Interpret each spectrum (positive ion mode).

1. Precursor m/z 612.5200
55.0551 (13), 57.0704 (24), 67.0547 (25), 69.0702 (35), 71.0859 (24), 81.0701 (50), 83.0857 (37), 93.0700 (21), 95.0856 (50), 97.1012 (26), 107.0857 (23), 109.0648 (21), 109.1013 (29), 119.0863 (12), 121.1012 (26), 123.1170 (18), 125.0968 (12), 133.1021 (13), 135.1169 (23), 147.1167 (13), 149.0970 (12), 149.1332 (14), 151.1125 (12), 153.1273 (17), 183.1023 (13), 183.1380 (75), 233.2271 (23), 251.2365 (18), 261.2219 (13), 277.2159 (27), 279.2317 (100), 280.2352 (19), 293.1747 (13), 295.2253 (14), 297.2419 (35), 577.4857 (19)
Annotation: Precursor loses H2O + NH3 to 577.4857. Peaks explained: 279.2317 C18H31O2+, 183.1380 C11H19O2+. Best ion formula, uncertain: C36H70NO6+. (p = 0.56). Retention time: 342 s.

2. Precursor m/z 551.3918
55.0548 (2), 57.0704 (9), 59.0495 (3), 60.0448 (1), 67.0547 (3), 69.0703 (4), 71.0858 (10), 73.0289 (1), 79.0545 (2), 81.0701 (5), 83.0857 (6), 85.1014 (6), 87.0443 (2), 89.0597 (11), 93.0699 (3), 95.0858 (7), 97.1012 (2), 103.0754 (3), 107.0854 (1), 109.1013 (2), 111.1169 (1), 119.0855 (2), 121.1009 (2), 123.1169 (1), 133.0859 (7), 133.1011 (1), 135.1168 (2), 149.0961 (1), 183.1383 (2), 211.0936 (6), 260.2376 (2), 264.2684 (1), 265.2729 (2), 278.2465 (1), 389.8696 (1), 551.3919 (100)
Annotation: Fragments with one fitting formula: 89.0597 C4H9O2+, 71.0858 C5H11+, 57.0704 C4H9+. Commonly read as 89.0597 (polyethylene glycol unit), though other structures fit. Retention time: 337 s.

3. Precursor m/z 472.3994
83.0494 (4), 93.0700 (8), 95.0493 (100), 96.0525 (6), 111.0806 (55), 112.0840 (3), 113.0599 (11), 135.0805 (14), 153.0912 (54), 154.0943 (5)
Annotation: C27H54NO5+; most likely C27H50O5 as [M+NH4]+. No structure assigned. A better scan would help confirm this. (p = 0.72). Retention time: 342 s.

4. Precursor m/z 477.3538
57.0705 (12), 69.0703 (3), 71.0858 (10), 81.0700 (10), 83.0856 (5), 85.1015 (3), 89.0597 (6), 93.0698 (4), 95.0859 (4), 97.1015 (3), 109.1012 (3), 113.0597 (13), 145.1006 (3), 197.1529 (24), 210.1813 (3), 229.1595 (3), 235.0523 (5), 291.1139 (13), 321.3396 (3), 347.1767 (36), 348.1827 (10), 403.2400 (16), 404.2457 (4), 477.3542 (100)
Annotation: Best ion formula, uncertain: C27H50NaO5+. A better scan would help confirm this. (p = 0.82). Retention time: 342 s.

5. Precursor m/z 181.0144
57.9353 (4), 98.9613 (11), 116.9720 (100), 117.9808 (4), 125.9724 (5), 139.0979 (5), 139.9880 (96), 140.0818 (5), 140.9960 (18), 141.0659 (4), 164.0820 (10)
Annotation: Probably not a sample metabolite as such: nickel adduct ion, NiC6H9N3+. (p = 0.54). Retention time: 344 s.

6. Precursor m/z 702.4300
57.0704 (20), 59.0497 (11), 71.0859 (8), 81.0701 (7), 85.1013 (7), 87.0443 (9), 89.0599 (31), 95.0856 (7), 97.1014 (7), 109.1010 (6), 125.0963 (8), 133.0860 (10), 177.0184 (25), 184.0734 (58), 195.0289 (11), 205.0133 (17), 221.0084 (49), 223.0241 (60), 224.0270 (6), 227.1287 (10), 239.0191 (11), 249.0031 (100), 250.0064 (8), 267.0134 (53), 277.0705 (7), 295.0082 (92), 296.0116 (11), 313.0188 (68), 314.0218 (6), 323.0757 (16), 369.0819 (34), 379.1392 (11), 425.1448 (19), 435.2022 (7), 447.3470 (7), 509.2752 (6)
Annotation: Fragments with one fitting formula: 89.0599 C4H9O2+, 59.0497 C3H7O+, 57.0704 C4H9+. Commonly read as 89.0599 (polyethylene glycol unit), though other structures fit. Retention time: 337 s.

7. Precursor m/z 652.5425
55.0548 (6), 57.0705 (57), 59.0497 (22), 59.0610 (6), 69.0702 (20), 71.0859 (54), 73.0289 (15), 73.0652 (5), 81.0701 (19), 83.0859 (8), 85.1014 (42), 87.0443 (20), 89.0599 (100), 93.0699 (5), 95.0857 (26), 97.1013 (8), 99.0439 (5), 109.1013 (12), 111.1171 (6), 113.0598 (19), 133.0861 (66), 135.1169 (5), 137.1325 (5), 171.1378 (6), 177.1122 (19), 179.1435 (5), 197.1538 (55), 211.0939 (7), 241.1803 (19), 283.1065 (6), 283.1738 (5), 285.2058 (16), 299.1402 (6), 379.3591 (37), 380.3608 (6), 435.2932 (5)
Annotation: Fragments with one fitting formula: 89.0599 C4H9O2+, 71.0859 C5H11+, 57.0705 C4H9+. Commonly read as 89.0599 (polyethylene glycol unit), though other structures fit. Retention time: 335 s.

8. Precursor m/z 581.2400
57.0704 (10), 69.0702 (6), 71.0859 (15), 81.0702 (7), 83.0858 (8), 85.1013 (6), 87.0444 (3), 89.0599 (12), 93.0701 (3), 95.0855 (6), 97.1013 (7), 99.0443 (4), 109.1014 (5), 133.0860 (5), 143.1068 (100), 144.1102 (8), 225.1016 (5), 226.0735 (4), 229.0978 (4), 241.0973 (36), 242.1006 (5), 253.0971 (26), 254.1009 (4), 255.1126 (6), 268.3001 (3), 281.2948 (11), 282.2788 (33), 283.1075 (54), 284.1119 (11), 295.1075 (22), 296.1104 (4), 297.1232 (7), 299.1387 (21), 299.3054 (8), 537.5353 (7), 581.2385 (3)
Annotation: Fragments with one fitting formula: 89.0599 C4H9O2+, 71.0859 C5H11+, 57.0704 C4H9+. Retention time: 337 s.

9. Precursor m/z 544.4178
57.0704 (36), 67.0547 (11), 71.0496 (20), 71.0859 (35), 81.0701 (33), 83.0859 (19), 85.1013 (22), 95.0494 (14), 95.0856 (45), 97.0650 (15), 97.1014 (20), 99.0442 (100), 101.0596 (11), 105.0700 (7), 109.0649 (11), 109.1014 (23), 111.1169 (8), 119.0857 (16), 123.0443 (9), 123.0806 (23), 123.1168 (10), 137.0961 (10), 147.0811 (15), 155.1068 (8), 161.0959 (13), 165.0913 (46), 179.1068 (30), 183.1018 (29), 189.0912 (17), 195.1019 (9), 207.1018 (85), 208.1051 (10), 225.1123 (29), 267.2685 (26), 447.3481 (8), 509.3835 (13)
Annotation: Precursor loses H2O + NH3 to 509.3835. Main product ions: 207.1018 C12H15O3+, 165.0913 C10H13O2+, 99.0442 C5H7O2+. C30H58NO7+; most likely C30H54O7 as [M+NH4]+. No structure assigned. (p = 0.85). Retention time: 340 s.

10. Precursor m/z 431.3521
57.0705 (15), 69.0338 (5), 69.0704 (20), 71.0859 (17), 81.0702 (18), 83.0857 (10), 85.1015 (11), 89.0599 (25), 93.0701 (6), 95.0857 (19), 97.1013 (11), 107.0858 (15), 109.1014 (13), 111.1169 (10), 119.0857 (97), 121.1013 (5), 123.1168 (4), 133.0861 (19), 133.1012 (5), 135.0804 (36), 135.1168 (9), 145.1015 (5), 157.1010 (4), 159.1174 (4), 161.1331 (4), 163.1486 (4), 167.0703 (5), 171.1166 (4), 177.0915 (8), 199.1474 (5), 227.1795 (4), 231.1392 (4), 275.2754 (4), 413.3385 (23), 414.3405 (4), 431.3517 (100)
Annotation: Main product ions: 135.0804 C9H11O+, 119.0857 C9H11+. C28H47O3+; most likely C28H46O3 as [M+H]+. No structure assigned. (p = 0.78). Retention time: 338 s.

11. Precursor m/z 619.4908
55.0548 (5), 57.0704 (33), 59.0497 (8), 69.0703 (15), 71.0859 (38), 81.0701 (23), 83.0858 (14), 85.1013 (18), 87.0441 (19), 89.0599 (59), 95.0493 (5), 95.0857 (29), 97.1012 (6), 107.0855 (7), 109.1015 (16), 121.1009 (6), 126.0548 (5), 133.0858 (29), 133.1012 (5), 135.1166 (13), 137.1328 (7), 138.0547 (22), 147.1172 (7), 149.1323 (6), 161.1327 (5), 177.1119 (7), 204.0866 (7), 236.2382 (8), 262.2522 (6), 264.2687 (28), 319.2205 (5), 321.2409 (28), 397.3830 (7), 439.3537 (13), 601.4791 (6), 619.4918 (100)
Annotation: C36H68NaO6+; most likely C36H68O6 as [M+Na]+. No structure assigned. (p = 0.89). Retention time: 339 s.

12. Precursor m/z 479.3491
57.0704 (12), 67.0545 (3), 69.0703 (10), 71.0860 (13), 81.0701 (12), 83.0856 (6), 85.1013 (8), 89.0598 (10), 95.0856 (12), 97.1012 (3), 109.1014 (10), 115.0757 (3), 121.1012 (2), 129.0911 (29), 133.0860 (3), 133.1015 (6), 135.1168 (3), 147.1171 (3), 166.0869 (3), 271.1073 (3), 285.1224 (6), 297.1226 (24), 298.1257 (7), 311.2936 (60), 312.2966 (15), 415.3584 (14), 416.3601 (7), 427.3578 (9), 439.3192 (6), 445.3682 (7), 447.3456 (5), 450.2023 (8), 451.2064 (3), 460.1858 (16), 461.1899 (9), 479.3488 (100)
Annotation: C30H48NaO3+; most likely C30H48O3 as [M+Na]+. No structure assigned. A better scan would help confirm this. (p = 0.87). Retention time: 336 s.
Possible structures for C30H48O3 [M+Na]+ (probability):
- Testosterone undecanoate, CCCCCCCCCCC(=O)OC1CCC2C3CCC4=CC(=O)CCC4(C)C3CCC12C 34%
- Nandrolone laurate, CCCCCCCCCCCC(=O)OC1CCC2C3CCC4=CC(=O)CCC4C3CCC12C 18%
- CC(=CCC(=O)C1=C(C)C(=O)C(C)=C(C)C1=O)CCCC(C)CCCC(C)CCCC(C)C 6%
- CC(C)CCCC(C)C1CCC2C3CCC4CC5(CCC4(C)C3CCC12C)CC(=O)OC5=O 3%
- not listed 39%

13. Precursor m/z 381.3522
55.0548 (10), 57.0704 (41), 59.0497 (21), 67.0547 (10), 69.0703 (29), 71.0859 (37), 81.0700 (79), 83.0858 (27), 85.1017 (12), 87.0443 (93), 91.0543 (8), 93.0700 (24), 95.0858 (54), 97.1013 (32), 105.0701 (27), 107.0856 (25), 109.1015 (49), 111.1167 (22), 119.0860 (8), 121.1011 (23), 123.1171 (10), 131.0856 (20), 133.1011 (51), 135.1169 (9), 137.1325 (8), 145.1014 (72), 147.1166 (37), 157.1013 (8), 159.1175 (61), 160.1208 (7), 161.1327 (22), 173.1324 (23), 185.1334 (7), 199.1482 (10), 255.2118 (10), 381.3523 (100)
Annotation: Fragments with one fitting formula: 145.1014 C11H13+, 87.0443 C4H7O2+, 81.0700 C6H9+. Retention time: 340 s.

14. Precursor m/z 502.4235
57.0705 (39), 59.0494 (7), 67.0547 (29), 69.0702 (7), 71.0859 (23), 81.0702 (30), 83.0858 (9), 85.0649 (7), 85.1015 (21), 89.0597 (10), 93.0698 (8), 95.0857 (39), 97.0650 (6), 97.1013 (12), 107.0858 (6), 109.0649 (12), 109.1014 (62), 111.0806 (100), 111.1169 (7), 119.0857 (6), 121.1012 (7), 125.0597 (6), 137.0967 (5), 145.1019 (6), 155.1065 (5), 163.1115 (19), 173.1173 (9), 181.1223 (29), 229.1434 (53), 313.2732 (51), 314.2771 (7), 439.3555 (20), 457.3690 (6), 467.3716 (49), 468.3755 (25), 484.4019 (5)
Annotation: Fragments with one fitting formula: 109.1014 C8H13+, 95.0857 C7H11+, 57.0705 C4H9+. Retention time: 336 s.

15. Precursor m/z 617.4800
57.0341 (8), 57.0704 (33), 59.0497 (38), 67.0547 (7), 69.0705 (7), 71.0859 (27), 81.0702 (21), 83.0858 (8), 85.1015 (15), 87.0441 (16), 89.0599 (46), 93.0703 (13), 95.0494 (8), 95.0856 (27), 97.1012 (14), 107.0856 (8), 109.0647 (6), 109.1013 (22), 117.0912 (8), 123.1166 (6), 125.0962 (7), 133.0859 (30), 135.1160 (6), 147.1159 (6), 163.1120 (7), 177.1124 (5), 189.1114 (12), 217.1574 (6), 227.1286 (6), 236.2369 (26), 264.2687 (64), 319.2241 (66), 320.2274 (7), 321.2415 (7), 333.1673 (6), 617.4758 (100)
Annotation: Best ion formula, uncertain: C36H66NaO6+. Retention time: 342 s.

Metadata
Organism: Homo sapiens
Mass spectrometer: Q Exactive
Extract: ethanol-water (9:1)
Time: day 6
Method: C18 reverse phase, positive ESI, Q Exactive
Material: feces
Repository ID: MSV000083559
